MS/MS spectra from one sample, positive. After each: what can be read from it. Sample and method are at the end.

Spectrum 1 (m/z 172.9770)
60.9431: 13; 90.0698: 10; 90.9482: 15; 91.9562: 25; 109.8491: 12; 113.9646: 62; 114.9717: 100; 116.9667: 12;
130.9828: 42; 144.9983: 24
Likely inorganic or metal-containing ion. (p = 0.80). It comes off at 230 s.

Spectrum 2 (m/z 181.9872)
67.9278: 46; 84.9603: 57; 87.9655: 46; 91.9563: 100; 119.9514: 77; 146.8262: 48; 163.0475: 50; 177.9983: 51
Likely inorganic or metal-containing ion. (p = 0.65). It comes off at 245 s.

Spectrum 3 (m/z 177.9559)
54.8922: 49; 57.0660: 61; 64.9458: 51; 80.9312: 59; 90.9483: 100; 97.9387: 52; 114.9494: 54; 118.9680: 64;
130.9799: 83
Likely inorganic or metal-containing ion. (p = 0.65). It comes off at 214 s.

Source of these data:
Instrument: Thermo Fusion
Run details: material: metabolite standards; run type: standard
Data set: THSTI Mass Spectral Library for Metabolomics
Keywords: metabolomics, standards
